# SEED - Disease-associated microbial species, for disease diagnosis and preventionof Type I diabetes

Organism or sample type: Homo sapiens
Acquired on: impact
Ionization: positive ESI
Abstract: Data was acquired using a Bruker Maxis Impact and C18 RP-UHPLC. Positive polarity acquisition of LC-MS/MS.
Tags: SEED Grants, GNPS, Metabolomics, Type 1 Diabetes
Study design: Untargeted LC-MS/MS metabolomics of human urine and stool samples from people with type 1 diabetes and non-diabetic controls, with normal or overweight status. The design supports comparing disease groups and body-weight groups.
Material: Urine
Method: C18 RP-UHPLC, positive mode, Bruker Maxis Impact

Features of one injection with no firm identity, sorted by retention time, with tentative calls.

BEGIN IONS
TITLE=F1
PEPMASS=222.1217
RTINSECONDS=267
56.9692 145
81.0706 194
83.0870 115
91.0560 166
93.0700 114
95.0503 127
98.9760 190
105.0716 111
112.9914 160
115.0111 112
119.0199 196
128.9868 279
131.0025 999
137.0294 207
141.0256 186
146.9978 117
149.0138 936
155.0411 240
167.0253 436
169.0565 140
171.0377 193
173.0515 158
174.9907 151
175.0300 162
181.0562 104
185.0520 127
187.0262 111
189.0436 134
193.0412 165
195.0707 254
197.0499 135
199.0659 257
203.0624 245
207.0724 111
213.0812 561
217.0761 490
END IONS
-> By mass alone: 83.0870 C6H11+, 81.0706 C6H9+. No formula scored well. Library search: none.

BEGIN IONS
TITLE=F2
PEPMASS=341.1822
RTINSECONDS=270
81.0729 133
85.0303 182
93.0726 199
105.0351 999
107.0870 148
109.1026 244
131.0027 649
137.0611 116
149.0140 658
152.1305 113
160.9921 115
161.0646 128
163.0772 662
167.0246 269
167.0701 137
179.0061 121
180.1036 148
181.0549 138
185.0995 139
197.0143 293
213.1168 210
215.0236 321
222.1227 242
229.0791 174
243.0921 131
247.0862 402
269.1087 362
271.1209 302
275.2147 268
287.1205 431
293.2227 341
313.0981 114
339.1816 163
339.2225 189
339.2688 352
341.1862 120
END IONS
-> By mass alone: 109.1026 C8H13+, 107.0870 C8H11+, 85.0303 C4H5O2+. No formula scored well. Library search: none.

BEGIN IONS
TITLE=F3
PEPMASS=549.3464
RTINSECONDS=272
126.0926 10
180.1027 15
227.1572 16
241.1711 13
257.1685 11
261.1120 44
285.1628 12
295.0885 13
299.1779 706
300.1853 999
301.1907 345
302.1950 46
309.1702 16
309.2045 19
323.0837 17
337.1075 14
341.0936 14
422.2471 18
423.2530 21
424.2624 297
425.2687 254 C27H37O4+ (C5H8N4 lost)
426.2769 199
427.2818 48
547.3281 52
549.3471 461 C32H45N4O4+ precursor
END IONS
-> Likely formula C32H44N4O4 ([M+H]+, ion C32H45N4O4+). A better scan would help confirm this. Confidence 0.74.

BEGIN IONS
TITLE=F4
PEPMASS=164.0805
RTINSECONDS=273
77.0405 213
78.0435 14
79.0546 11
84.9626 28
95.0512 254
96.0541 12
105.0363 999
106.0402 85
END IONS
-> Best ion formula, uncertain: C10H11O2+. What was isolated is the M+1 isotope of that ion.

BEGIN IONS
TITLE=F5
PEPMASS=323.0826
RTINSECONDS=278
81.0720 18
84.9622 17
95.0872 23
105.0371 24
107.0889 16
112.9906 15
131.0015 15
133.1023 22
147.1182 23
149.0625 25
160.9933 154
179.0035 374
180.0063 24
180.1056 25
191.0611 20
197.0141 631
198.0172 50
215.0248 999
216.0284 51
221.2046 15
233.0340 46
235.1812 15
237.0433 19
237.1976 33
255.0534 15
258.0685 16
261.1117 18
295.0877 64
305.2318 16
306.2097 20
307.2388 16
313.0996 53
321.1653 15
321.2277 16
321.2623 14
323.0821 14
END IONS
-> Ranked ion formulas (unconfirmed): C13H15N4O4S+ (score 0.10, explains 87%). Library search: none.

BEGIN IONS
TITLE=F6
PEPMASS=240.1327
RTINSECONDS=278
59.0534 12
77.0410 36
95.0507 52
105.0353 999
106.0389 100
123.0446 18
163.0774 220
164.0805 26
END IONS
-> Ranked ion formulas (unconfirmed): C11H18N3O3+ (score 0.22, explains 88%). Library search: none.

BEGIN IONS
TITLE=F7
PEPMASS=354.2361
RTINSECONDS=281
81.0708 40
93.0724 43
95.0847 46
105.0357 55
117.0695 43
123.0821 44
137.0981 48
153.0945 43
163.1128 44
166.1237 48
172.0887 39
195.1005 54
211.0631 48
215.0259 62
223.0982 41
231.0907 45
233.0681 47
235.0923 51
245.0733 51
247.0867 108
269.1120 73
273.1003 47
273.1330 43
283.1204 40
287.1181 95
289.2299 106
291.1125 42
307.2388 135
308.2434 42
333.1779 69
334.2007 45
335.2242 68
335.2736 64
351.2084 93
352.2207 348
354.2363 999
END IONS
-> By mass alone: 137.0981 C9H13O+, 81.0708 C6H9+. No formula scored well. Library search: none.

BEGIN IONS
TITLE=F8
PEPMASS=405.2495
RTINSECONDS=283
83.0873 204 C6H11+
95.0861 383 C7H11+
97.1027 335 C7H13+
105.0347 177 C7H5O+
107.0880 240
109.0660 186 C7H9O+
109.1031 373 C8H13+
119.0870 216 C9H11+
121.1019 169 C9H13+
125.0980 839 C8H13O+
149.0970 275 C10H13O+
151.1130 167 C10H15O+
153.0920 255 C9H13O2+
161.0986 154
163.1106 158 C11H15O+
167.1072 219 C10H15O2+
171.1063 305
173.1214 172
189.1135 458 C9H17O4+
193.1237 193 C12H17O2+
217.1401 157
227.1281 406 C12H19O4+ (C8H18O4 lost)
229.0793 222
229.1440 165 C12H21O4+ (C8H16O4 lost)
245.1397 411 C12H21O5+ (C8H16O3 lost)
247.0868 323
275.1723 161
293.2144 398 C18H29O3+ (C2H8O5 lost)
347.1848 217
359.2139 162
367.1825 159
369.1967 354
387.2131 321
387.2417 273 C20H35O7+ (H2O lost)
403.2119 999
403.2989 190
END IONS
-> Composition C20H37O8+; not identified further. Confidence 0.98.

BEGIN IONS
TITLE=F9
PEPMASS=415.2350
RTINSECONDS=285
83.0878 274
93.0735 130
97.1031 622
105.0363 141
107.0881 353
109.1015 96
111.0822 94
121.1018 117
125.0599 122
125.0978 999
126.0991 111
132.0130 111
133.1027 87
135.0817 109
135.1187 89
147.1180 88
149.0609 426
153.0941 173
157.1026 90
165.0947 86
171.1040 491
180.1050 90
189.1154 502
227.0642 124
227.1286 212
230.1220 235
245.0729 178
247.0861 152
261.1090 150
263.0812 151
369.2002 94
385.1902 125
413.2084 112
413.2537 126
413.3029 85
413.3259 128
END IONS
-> Composition C21H35O8+; not identified further. A better scan would help confirm this. Much of the strong signal is not assigned to this ion.

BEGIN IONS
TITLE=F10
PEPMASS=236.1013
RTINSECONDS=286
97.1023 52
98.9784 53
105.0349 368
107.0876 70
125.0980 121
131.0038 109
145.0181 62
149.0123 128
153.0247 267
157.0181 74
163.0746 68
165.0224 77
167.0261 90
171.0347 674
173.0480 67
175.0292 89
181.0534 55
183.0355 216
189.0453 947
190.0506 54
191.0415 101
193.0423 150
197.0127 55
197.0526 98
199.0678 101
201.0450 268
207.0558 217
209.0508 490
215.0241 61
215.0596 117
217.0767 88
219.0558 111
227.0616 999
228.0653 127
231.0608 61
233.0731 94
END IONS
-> Precursor loses C2H7N to 191.0415. By mass alone: 97.1023 C7H13+. No formula scored well. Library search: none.

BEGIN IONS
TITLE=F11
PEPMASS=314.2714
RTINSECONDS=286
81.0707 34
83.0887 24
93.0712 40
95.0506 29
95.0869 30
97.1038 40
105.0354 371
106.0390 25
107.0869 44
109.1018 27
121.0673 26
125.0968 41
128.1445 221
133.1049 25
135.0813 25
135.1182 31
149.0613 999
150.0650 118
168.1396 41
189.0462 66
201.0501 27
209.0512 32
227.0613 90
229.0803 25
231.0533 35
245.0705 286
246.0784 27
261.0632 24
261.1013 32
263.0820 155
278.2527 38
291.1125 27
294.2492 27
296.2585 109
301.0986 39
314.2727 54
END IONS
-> Best ion formula, uncertain: C18H36NO3+. A better scan would help confirm this. Much of the strong signal is not assigned to this ion.

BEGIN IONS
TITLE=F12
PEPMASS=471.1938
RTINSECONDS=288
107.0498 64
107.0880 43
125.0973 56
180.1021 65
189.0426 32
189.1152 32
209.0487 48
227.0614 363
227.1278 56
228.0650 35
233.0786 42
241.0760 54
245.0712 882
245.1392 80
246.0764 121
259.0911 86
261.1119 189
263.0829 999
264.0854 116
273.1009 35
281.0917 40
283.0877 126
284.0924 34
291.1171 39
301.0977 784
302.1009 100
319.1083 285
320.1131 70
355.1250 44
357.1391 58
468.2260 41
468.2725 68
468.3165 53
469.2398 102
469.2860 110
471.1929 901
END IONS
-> Ranked ion formulas (unconfirmed): C28H27N2O5+ (score 0.11, explains 86%). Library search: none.

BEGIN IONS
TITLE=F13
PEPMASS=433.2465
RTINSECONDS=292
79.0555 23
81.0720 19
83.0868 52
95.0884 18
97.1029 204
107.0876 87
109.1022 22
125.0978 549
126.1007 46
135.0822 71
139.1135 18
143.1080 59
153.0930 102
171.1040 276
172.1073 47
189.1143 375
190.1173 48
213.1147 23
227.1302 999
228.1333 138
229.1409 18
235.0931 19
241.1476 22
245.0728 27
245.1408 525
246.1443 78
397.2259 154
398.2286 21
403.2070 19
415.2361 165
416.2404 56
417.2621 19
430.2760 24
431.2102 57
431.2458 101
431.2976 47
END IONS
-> Reads as magnesium adduct ion (MgC18H39N3O5S+). Confidence 0.54.

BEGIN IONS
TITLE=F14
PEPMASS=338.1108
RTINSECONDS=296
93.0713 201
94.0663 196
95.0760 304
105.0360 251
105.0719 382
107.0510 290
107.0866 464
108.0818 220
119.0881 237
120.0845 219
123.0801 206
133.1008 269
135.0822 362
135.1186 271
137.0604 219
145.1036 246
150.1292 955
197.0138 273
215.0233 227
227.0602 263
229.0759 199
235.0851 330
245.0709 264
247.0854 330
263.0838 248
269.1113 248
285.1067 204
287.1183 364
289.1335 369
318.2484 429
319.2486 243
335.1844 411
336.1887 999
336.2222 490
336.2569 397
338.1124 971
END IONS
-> By mass alone: 150.1292 C10H16N+, 135.1186 C10H15+, 108.0818 C7H10N+, 107.0866 C8H11+, 94.0663 C6H8N+, 93.0713 C7H9+. No formula scored well. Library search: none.

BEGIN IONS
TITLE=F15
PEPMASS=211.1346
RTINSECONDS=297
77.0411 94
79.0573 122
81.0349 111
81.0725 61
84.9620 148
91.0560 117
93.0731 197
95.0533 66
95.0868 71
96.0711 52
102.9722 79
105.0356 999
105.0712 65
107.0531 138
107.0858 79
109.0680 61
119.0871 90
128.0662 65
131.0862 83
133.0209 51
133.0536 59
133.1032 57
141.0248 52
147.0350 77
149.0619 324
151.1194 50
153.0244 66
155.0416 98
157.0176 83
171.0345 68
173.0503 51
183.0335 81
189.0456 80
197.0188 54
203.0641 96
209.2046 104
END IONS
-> Composition C12H19O3+; not identified further. A better scan would help confirm this. Much of the strong signal is not assigned to this ion.

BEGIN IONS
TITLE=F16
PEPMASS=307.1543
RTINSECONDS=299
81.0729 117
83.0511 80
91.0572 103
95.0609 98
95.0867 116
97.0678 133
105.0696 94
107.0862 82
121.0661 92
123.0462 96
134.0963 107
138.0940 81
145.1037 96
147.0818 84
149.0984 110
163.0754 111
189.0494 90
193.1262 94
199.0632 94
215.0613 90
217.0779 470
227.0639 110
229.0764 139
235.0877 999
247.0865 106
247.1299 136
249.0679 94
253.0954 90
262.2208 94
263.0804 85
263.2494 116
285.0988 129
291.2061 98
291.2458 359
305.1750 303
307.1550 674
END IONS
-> Best ion formula, uncertain: C15H24NaO5+. The call may need more than this one scan.
